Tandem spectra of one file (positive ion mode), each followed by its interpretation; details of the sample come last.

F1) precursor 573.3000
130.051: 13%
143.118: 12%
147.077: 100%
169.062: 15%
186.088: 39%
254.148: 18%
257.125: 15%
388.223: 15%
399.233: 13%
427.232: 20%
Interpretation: Tentatively CCC(C)C(NC(=O)CNC(=O)C(N)CCC(N)=O)C(=O)NC(C)C(=O)NCC(=O)NC(CCC(N)=O)C(=O)O or a related isomer (C23H40N8O9, [M+H]+). Class: Polypeptides. Retention 0.9 min.
Peak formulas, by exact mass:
  m/z 130.051 C5H8NO3+
  m/z 143.118 C7H15N2O+
  m/z 147.077 C5H11N2O3+
  m/z 169.062 C7H9N2O3+
  m/z 186.088 C7H12N3O3+
  m/z 254.148 C7H20N5O5+

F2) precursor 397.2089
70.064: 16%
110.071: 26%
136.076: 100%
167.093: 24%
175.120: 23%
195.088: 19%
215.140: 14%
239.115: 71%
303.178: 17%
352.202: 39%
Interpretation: Tentative formulas, best first: C18H29N4O6+ (88% of fragment height). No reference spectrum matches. Retention 3.4 min.

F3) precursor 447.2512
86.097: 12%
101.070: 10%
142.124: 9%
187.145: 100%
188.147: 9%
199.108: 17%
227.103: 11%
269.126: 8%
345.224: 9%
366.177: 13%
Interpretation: Small ions: 101.070 C4H9N2O+, 86.097 C5H12N+. No confident formula. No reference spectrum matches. Retention 3.5 min.

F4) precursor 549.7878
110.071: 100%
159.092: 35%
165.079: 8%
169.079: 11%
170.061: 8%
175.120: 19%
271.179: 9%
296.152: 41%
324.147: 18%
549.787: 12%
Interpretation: Small ions: 159.092 C10H11N2+. Commonly read as 159.092 (tryptophan immonium), though other structures fit. No confident formula. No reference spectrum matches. Retention 3.6 min.

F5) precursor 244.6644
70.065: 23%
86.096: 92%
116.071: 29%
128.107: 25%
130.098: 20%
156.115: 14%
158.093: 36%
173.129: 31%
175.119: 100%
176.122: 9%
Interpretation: No confident formula. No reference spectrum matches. Retention 2.8 min.

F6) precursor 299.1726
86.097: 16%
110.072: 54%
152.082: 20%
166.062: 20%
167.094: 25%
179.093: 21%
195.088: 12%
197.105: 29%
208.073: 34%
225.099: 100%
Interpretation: Tentative composition C13H23N4O4+. Retention 3.3 min.
Peak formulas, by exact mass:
  m/z 86.097 C5H12N+
  m/z 110.072 C5H8N3+
  m/z 152.082 C7H10N3O+
  m/z 166.062 C7H8N3O2+
  m/z 167.094 C7H11N4O+
  m/z 179.093 C8H11N4O+
  m/z 195.088 C8H11N4O2+
  m/z 197.105 C8H13N4O2+
  m/z 225.099 C9H13N4O3+ loss of C4H10O

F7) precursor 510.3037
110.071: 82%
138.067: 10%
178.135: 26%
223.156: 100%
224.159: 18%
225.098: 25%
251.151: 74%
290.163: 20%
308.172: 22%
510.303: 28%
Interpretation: Tentatively CC(C)CC(NC(=O)CNC(=O)C(CC(C)C)NC(=O)C(N)Cc1cnc[nH]1)C(=O)NC(C)C(=O)O or a related isomer (C23H39N7O6, [M+H]+). Class: Polypeptides. Retention 3.3 min.
Structure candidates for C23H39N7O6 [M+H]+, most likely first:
  32% CC(C)CC(NC(=O)CNC(=O)C(CC(C)C)NC(=O)C(N)Cc1cnc[nH]1)C(=O)NC(C)C(=O)O
  3% CCC(C)C(NC(=O)C(N)Cc1cnc[nH]1)C(=O)NCC(=O)NC(CC(C)C)C(=O)NC(C)C(=O)O (in silico)
  65% something else
Peak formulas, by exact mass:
  m/z 110.071 C5H8N3+
  m/z 138.067 C6H8N3O+
  m/z 178.135 C10H16N3+
  m/z 225.098 C9H13N4O3+
  m/z 308.172 C14H22N5O3+
  m/z 510.303 precursor

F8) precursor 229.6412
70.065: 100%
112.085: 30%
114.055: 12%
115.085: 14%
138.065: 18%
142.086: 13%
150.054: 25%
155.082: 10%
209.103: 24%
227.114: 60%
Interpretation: No confident formula. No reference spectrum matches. Retention 0.4 min.

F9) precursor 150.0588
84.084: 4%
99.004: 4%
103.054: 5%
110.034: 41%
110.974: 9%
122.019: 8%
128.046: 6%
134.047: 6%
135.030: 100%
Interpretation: Tentative composition C5H12NO2S+. This scan alone may not settle the call. Much of the strong signal is not assigned to this ion. Retention 0.3 min.

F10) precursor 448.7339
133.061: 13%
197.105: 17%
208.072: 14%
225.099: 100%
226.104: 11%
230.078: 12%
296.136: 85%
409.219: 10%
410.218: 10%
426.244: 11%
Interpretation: No confident formula. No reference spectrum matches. Retention 3.1 min.

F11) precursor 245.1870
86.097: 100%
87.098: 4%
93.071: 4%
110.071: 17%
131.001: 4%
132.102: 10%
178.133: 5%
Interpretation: Tentatively H-Leu-Ile-OH, CCC(C)C(NC(=O)C(N)CC(C)C)C(=O)O or a related isomer (C12H24N2O3, [M+H]+). Class: Carboxylic acids and derivatives. Retention 3.2 min.
Structure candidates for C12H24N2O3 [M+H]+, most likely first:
  6% Isoleucylisoleucine, CCC(C)C(N)C(=O)NC(C(=O)O)C(C)CC
  5% Leucylleucine, CC(C)CC(N)C(=O)NC(CC(C)C)C(=O)O
  5% H-Leu-Ile-OH, CCC(C)C(NC(=O)C(N)CC(C)C)C(=O)O
  4% H-Ile-Leu-OH, CCC(C)C(N)C(=O)NC(CC(C)C)C(=O)O
  80% something else
Peak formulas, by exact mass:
  m/z 86.097 C5H12N+
  m/z 132.102 C6H14NO2+

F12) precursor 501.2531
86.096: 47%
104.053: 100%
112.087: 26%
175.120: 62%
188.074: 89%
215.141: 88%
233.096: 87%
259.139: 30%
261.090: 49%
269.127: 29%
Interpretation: Small ions: 86.096 C5H12N+. Commonly read as 86.096 (leucine or isoleucine immonium), though other structures fit. No confident formula. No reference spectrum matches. Retention 3.4 min.

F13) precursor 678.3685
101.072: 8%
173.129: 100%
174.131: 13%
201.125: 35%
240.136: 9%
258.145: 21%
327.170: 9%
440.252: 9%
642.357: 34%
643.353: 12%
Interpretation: Small ions: 101.072 C4H9N2O+. No confident formula. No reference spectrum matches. Retention 3.5 min.

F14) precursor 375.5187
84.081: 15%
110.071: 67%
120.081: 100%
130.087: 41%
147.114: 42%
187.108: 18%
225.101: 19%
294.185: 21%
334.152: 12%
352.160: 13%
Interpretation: Small ions: 120.081 C8H10N+, 84.081 C5H10N+. Commonly read as 120.081 (phenylalanine immonium), 84.081 (lysine or pipecolate immonium), though other structures fit. No confident formula. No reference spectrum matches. Retention 3.5 min.

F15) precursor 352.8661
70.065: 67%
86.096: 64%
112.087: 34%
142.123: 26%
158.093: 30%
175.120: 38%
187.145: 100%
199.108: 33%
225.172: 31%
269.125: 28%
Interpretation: Small ions: 86.096 C5H12N+, 70.065 C4H8N+. Commonly read as 86.096 (leucine or isoleucine immonium), 70.065 (proline immonium), though other structures fit. No confident formula. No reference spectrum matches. Retention 3.4 min.

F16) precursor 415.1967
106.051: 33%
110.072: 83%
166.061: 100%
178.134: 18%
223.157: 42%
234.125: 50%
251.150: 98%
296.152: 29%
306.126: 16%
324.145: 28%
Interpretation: Small ions: 106.051 C3H8NO3+. No confident formula. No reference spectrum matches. Retention 3.3 min.

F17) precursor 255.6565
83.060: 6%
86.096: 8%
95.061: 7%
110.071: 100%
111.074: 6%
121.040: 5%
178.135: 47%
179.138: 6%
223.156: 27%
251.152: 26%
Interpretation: No confident formula. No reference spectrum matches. Retention 3.2 min.

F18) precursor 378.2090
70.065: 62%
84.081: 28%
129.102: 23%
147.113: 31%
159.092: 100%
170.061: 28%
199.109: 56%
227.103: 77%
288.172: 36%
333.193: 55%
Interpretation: Small ions: 84.081 C5H10N+, 70.065 C4H8N+. Commonly read as 84.081 (lysine or pipecolate immonium), 70.065 (proline immonium), though other structures fit. No confident formula. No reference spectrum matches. Retention 3.3 min.

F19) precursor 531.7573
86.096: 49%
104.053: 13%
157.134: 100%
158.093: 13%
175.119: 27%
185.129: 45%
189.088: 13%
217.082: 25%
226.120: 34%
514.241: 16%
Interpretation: Small ions: 86.096 C5H12N+. Commonly read as 86.096 (leucine or isoleucine immonium), though other structures fit. No confident formula. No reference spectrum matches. Retention 3.6 min.

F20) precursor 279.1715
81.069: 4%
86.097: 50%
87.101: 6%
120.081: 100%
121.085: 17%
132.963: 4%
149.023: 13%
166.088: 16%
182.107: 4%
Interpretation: Tentatively H-Phe-Leu-OH, CC(C)CC(NC(=O)C(N)Cc1ccccc1)C(=O)O or a related isomer (C15H22N2O3, [M+H]+). Class: Carboxylic acids and derivatives. Retention 3.6 min.
Peak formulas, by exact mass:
  m/z 81.069 C6H9+
  m/z 86.097 C5H12N+
  m/z 120.081 C8H10N+
  m/z 149.023 C8H5O3+

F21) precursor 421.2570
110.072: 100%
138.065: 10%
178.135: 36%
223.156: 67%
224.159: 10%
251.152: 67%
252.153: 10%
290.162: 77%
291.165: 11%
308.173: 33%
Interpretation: No confident formula. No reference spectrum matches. Retention 3.2 min.

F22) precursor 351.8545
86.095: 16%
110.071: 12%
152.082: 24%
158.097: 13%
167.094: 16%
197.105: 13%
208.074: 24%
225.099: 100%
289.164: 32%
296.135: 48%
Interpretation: Small ions: 86.095 C5H12N+. Commonly read as 86.095 (leucine or isoleucine immonium), though other structures fit. No confident formula. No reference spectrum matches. Retention 3.1 min.

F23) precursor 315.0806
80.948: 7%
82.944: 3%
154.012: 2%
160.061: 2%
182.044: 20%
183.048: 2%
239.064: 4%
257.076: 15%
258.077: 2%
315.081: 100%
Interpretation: [M+Na]+ of C10H16N2O8, probably EDTA, O=C(O)CN(CCN(CC(=O)O)CC(=O)O)CC(=O)O. Class: Carboxylic acids and derivatives. This scan alone may not settle the call. Retention 0.2 min.
Structure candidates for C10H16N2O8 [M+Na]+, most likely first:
  86% EDTA, O=C(O)CN(CCN(CC(=O)O)CC(=O)O)CC(=O)O
  14% something else
Peak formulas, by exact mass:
  m/z 154.012 C4H5NNaO4+
  m/z 160.061 C6H10NO4+ from *CCN(CC(=O)O)CC(=O)O
  m/z 182.044 C6H9NNaO4+
  m/z 239.064 C8H12N2NaO5+ loss of C2H4O3
  m/z 315.081 precursor

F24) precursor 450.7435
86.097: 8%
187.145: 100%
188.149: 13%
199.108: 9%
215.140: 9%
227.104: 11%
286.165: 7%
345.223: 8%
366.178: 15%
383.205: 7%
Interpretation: Small ions: 86.097 C5H12N+. No confident formula. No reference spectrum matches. Retention 3.5 min.

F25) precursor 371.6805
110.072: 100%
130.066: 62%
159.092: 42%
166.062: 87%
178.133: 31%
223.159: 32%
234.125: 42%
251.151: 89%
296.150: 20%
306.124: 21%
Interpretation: Small ions: 130.066 C9H8N+. Commonly read as 130.066 (indole methylene), though other structures fit. No confident formula. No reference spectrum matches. Retention 3.4 min.

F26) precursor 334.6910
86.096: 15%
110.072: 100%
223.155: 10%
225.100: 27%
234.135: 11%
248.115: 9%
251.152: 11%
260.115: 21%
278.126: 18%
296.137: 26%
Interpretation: Small ions: 86.096 C5H12N+. Commonly read as 86.096 (leucine or isoleucine immonium), though other structures fit. No confident formula. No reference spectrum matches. Retention 3.3 min.

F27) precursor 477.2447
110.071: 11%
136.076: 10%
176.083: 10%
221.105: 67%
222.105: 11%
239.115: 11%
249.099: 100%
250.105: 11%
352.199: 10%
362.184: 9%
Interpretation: Ion C22H33N6O6+, likely [M+H]+ of C22H32N6O6; structure open. Class: Polypeptides. Retention 3.5 min.
Peak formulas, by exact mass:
  m/z 110.071 C5H8N3+
  m/z 136.076 C8H10NO+
  m/z 176.083 C9H10N3O+
  m/z 221.105 C10H13N4O2+
  m/z 239.115 C10H15N4O3+
  m/z 249.099 C11H13N4O3+
  m/z 352.199 C16H26N5O4+
  m/z 362.184 C17H24N5O4+

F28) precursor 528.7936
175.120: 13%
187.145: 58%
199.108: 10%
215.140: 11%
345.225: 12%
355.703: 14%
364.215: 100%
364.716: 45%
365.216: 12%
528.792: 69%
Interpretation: No confident formula. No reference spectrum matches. Retention 3.3 min.

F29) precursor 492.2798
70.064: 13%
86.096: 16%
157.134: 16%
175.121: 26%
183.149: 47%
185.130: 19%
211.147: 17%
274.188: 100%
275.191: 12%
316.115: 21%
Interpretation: Small ions: 86.096 C5H12N+, 70.064 C4H8N+. Commonly read as 86.096 (leucine or isoleucine immonium), though other structures fit. No confident formula. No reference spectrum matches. Retention 3.6 min.

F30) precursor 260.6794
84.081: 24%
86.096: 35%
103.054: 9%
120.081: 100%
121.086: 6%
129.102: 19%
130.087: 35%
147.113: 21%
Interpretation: No confident formula. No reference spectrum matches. Retention 3.6 min.

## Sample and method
Organism: Homo sapiens
Instrument: maXis
Study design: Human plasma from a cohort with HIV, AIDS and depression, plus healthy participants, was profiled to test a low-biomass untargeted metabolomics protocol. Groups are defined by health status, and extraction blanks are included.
Sample: clinical group: AIDS; material: blood plasma; extract: ethanol-water (9:1); method: C18 reverse phase, positive ESI, Bruker maXis Impact HD
Project: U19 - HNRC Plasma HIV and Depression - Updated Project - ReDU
Tags: HNRC, Plasma, HIV, Depression
Accession: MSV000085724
